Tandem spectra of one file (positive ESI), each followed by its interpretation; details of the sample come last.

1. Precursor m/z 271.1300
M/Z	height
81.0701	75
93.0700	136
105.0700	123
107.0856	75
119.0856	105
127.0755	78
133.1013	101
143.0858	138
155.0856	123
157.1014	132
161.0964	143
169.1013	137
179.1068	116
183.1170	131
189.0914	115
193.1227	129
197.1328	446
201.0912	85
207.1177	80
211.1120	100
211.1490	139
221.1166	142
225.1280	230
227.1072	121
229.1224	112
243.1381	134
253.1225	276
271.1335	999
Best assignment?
Fragments with one fitting formula: 157.1014 C12H13+, 143.0858 C11H11+, 133.1013 C10H13+, 127.0755 C7H11O2+, 119.0856 C9H11+, 107.0856 C8H11+, 105.0700 C8H9+, 93.0700 C7H9+, 81.0701 C6H9+. RT = 8.2 min

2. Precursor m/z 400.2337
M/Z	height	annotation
95.0493	524	C6H7O+
99.0806	129	C6H11O+
119.0857	127	C9H11+
141.0548	99	C7H9O3+
157.1014	98	C12H13+
171.1169	85	C13H15+
185.1328	86	C14H17+
191.0702	119	C11H11O3+
195.1172	180	C15H15+
197.1329	119	C15H17+
199.1121	90	C14H15O+
203.1069	184	C13H15O2+
213.1278	188	C15H17O+
215.1071	479	C14H15O2+
217.1227	129	C14H17O2+
223.1129	132
227.1073	167
231.1384	183
241.1227	679
243.1015	103
259.1332	432
269.1175	999	C17H17O3+
273.1484	94	C17H21O3+
275.1281	251
287.1281	834	C17H19O4+
287.1964	106
301.1432	199	C18H21O4+
319.1541	343	C18H23O5+
Which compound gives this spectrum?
Ion C20H34NO7+, likely [M+NH4]+ of C20H30O7; structure open. RT = 7.9 min

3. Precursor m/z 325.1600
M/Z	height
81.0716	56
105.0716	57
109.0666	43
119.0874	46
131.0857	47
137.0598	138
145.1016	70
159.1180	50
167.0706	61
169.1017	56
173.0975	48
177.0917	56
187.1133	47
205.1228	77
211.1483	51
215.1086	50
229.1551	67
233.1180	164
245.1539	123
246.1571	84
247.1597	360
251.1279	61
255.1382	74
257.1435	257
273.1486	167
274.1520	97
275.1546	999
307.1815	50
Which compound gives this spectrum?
Fragments with one fitting formula: 167.0706 C9H11O3+. RT = 8.1 min

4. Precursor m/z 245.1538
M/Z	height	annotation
81.0701	106	C6H9+
93.0700	108	C7H9+
95.0856	152	C7H11+
105.0700	118	C8H9+
107.0856	134	C8H11+
119.0857	129	C9H11+
131.0857	131
143.0858	166	C11H11+
145.1013	223
149.1327	100	C11H17+
150.1361	203
157.1014	187	C12H13+
159.1170	164	C12H15+
161.0963	114	C11H13O+
167.1627	133
168.1466	101
171.1170	140	C13H15+
185.0963	97	C13H13O+
185.1327	123	C14H17+
189.0912	203	C12H13O2+
199.1118	72	C14H15O+
199.1484	361	C15H19+
201.1640	113	C15H21+
203.1068	141	C13H15O2+
213.1682	850
217.1591	111	C15H21O+
227.1434	224	C16H19O+
245.1538	999	C16H21O2+ precursor
Annotation?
Tentative composition C16H21O2+. RT = 8.3 min

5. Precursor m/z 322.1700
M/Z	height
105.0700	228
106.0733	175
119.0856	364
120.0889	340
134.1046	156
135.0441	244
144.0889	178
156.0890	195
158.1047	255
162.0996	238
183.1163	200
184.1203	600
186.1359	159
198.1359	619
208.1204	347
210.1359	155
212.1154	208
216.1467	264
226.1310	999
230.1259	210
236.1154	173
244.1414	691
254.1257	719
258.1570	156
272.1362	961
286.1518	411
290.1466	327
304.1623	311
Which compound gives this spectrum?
Fragments with one fitting formula: 119.0856 C9H11+, 105.0700 C8H9+. RT = 8.0 min

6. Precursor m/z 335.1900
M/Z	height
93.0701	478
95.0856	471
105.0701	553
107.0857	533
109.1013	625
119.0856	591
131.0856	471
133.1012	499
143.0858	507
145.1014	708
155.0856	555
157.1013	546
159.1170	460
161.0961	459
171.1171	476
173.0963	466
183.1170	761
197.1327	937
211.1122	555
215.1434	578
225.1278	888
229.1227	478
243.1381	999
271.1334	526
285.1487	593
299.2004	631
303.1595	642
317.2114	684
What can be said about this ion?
Reads as calcium adduct ion (CaC18H31O3+). RT = 8.2 min

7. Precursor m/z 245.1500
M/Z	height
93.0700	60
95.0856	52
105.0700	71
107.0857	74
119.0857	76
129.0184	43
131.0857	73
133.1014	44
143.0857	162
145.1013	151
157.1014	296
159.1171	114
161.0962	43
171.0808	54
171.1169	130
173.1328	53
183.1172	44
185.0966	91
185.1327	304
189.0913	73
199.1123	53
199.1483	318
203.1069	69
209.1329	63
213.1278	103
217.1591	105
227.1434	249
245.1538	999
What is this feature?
Fragments with one fitting formula: 133.1014 C10H13+, 129.0184 C5H5O4+, 119.0857 C9H11+, 107.0857 C8H11+, 105.0700 C8H9+, 95.0856 C7H11+, 93.0700 C7H9+. RT = 7.9 min

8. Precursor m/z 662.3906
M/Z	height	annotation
105.0699	13
119.0856	11
121.0649	12
131.0856	11
143.0857	10
145.1012	17
155.0854	11
157.1014	10
169.1013	19
173.0960	11
177.0912	15
189.0911	20
199.0757	11
199.1482	16
209.1327	24
211.1483	21
227.1433	43	C16H19O+
229.1588	25
231.1382	17
237.1277	12
245.1537	249	C16H21O2+
255.1381	168	C17H19O2+
273.1485	999	C17H21O3+
291.1590	181	C17H23O4+
305.1745	335	C18H25O4+
323.1854	327	C18H27O5+
Identity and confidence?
Tentative composition C36H56NO10+. RT = 8.1 min

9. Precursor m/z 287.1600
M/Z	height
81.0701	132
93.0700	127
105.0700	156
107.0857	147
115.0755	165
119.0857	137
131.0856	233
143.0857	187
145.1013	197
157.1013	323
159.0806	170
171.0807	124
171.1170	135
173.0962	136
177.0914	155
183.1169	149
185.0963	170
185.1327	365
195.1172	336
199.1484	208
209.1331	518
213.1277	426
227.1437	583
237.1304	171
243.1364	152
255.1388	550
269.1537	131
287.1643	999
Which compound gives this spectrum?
Fragments with one fitting formula: 119.0857 C9H11+, 115.0755 C6H11O2+, 107.0857 C8H11+, 105.0700 C8H9+, 93.0700 C7H9+, 81.0701 C6H9+. RT = 7.8 min

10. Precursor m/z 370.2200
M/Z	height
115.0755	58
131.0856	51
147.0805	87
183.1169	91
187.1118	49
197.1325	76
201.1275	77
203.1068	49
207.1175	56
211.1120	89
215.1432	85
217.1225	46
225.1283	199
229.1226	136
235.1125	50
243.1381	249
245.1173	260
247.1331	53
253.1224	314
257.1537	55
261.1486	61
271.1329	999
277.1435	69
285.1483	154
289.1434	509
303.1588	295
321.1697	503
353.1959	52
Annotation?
Fragments with one fitting formula: 115.0755 C6H11O2+. RT = 8.2 min

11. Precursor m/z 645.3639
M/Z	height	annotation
81.0701	95	C6H9+
93.0700	93	C7H9+
95.0491	94	C6H7O+
109.1014	282	C8H13+
119.0856	89	C9H11+
131.0855	88
133.1013	190	C10H13+
145.1011	102
157.1013	86	C12H13+
159.1170	100	C12H15+
169.1014	96	C13H13+
173.0969	109	C12H13O+
177.0919	105	C11H13O2+
185.1333	93	C14H17+
187.1114	97	C13H15O+
227.1429	235	C16H19O+
231.1012	192	C14H15O3+
245.1538	105	C16H21O2+
255.1377	274	C17H19O2+
273.1485	288	C17H21O3+
287.1647	210	C18H23O3+
291.1599	235	C17H23O4+
305.1749	211	C18H25O4+
323.1468	94
323.1856	213	C18H27O5+
343.1524	999
345.1663	83
645.3718	221	C36H53O10+ precursor
Best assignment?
Tentative composition C36H53O10+. RT = 8.0 min

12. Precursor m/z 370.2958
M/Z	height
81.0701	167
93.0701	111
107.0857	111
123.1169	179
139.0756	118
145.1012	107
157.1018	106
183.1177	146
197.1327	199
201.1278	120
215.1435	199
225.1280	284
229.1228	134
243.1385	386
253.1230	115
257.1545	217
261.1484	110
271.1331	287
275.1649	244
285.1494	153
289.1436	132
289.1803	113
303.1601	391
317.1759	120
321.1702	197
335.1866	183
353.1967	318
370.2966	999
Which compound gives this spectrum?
Tentative composition C21H40NO4+. This scan alone may not settle the call. Some main peaks are unassigned, so the spectrum may be mixed. RT = 7.7 min

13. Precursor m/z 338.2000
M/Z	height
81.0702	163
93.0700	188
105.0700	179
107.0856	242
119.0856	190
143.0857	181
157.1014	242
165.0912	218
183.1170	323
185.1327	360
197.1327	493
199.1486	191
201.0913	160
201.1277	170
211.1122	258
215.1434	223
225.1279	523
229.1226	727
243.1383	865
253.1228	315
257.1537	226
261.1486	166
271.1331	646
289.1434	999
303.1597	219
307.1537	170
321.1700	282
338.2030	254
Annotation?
Reads as calcium adduct ion (CaC17H32NO3+). RT = 7.7 min

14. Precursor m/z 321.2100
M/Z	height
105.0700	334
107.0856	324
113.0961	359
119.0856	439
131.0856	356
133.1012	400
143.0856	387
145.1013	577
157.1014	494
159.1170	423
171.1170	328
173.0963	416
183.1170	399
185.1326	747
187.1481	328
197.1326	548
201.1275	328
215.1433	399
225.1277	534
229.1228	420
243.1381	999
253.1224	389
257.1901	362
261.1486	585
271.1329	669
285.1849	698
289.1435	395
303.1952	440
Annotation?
Fragments with one fitting formula: 171.1170 C13H15+, 159.1170 C12H15+, 157.1014 C12H13+, 143.0856 C11H11+, 133.1012 C10H13+, 119.0856 C9H11+, 113.0961 C7H13O+, 107.0856 C8H11+, 105.0700 C8H9+. RT = 8.3 min

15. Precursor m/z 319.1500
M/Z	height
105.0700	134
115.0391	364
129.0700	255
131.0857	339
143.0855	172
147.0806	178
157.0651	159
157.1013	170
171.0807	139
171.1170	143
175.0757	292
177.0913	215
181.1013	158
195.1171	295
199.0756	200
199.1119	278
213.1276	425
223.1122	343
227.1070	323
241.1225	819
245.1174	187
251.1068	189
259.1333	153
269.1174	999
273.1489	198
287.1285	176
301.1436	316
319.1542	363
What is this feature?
Reads as calcium adduct ion (CaC13H29NO3S+). RT = 7.8 min

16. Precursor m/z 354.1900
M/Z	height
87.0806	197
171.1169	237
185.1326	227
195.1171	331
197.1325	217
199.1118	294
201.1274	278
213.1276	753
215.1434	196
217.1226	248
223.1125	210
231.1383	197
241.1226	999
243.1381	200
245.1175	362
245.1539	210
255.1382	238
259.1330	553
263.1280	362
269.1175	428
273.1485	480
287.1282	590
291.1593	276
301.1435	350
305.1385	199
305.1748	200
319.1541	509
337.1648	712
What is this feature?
Reads as calcium adduct ion (CaC18H34O2S+). RT = 7.7 min

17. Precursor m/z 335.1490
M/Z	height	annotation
91.0543	563	C7H7+
95.0492	297	C6H7O+
105.0699	171	C8H9+
119.0856	579	C9H11+
123.0441	365	C7H7O2+
127.0754	243	C7H11O2+
141.0547	748	C7H9O3+
143.0857	184	C11H11+
145.0650	548	C10H9O+
147.0805	168	C10H11O+
155.0856	185	C12H11+
163.0755	808	C10H11O2+
177.0912	193	C11H13O2+
183.1170	288	C14H15+
195.1170	421	C15H15+
197.1327	267	C15H17+
211.1119	274	C15H15O+
213.1276	999	C15H17O+
223.1121	183	C16H15O+
225.1277	225	C16H17O+
229.1227	259	C15H17O2+
239.1071	275	C16H15O2+
241.1225	514	C16H17O2+
243.1380	353	C16H19O2+
257.1173	248	C16H17O3+
285.1119	300	C17H17O4+
303.1223	222	C17H19O5+
303.1588	462
Annotation?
Ion C18H23O6+, likely [M+H]+ of C18H22O6; structure open. RT = 8.3 min

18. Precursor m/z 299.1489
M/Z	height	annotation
95.0856	86	C7H11+
97.0649	145	C6H9O+
113.0598	105	C6H9O2+
119.0857	90	C9H11+
127.0392	76	C6H7O3+
129.0911	276	C7H13O2+
133.1014	80	C10H13+
137.0235	121	C7H5O3+
145.1014	79
147.0806	116	C10H11O+
161.0963	136	C11H13O+
163.0756	82	C10H11O2+
165.0912	122	C10H13O2+
175.0756	99
179.1069	93	C11H15O2+
189.0913	391	C12H13O2+
189.1275	101	C13H17O+
199.0757	95	C13H11O2+
207.1018	999	C12H15O3+
217.0865	200	C13H13O3+
217.1217	80	C14H17O2+
221.1168	123	C13H17O3+
235.0967	462	C13H15O4+
235.1315	104
239.1275	230	C13H19O4+
249.1125	89	C14H17O4+
267.1228	810	C14H19O5+
299.1492	434	C15H23O6+ precursor
What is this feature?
Ion C15H23O6+, likely [M+H]+ of C15H22O6; structure open. RT = 7.6 min

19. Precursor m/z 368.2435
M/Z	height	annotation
115.0755	220	C6H11O2+
143.0706	181	C7H11O3+
143.0858	168	C11H11+
145.1014	189
157.1014	493	C12H13+
171.1171	339	C13H15+
185.0963	195	C13H13O+
185.1323	200	C14H17+
195.1174	180	C15H15+
199.1119	546	C14H15O+
213.1276	259
217.1227	250
227.1074	394
227.1432	281
231.1026	163
231.1382	316
241.1225	360
245.1539	279
255.1381	381	C17H19O2+
259.1334	456
273.1485	999	C17H21O3+
287.1645	221	C18H23O3+
291.1589	422	C17H23O4+
301.1435	365
305.1742	277	C18H25O4+
315.1957	159	C20H27O3+
319.1538	403
323.1855	226	C18H27O5+
Annotation?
Ion C20H34NO5+, likely [M+NH4]+ of C20H30O5; structure open. RT = 7.9 min

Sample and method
Source given for the study: environmental samples
Acquired on: Q Exactive
Study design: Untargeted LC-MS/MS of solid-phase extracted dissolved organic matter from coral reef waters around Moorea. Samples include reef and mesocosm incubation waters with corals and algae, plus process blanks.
Setting: coral reef, Moorea
Extract: solid-phase extraction (PPL)
Material: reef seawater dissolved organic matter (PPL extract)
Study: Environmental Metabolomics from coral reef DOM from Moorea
